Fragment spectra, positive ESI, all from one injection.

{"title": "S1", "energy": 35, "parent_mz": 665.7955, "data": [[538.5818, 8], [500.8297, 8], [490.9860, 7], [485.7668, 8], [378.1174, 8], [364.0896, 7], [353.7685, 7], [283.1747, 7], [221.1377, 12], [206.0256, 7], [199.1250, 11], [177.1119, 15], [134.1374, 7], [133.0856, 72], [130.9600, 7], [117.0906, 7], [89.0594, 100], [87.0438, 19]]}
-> No annotation. The spectrum may be mixed. RT = 4.9 min

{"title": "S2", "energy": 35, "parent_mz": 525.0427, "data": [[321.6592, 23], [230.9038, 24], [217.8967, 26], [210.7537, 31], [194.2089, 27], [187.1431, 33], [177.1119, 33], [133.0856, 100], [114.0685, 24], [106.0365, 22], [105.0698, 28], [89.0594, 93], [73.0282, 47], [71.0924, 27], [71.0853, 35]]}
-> Unassigned. The spectrum may be mixed. RT = 4.8 min

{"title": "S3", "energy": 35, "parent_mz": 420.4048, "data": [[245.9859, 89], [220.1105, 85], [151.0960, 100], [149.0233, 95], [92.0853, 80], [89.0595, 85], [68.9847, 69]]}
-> Best ion formula, uncertain: C24H54NO4+. RT = 4.7 min

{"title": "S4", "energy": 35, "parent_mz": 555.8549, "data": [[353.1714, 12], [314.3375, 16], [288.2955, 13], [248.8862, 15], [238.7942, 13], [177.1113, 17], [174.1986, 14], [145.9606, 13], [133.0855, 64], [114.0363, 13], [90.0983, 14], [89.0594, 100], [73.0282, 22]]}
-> No confident match or formula. The spectrum may be mixed. RT = 5.0 min

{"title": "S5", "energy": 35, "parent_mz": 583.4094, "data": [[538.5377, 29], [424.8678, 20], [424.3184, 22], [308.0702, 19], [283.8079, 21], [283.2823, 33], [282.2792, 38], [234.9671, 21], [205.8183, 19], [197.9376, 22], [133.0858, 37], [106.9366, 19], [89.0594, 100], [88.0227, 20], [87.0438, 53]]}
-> No annotation. The spectrum may be mixed. RT = 5.0 min

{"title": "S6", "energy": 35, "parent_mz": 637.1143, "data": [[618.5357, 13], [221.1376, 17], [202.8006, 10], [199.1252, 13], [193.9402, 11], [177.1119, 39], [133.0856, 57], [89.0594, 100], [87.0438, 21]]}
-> No confident match or formula. The spectrum may be mixed. RT = 4.9 min

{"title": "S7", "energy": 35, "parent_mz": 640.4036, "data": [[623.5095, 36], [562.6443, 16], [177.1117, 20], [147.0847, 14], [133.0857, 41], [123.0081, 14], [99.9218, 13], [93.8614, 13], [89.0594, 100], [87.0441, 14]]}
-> Unknown. The spectrum may be mixed. RT = 5.0 min

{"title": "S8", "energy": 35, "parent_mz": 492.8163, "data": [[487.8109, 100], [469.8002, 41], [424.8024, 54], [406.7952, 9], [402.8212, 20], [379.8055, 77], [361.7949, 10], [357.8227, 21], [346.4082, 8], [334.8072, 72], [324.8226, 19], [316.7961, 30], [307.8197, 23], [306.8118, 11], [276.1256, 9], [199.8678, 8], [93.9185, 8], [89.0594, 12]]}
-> Likely inorganic or metal-containing ion. RT = 5.0 min

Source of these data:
Acquired on: Obitrap ID-X Tribrid
Sample metadata: run type: blank; method: HILIC, positive ESI, metabolomics
Title: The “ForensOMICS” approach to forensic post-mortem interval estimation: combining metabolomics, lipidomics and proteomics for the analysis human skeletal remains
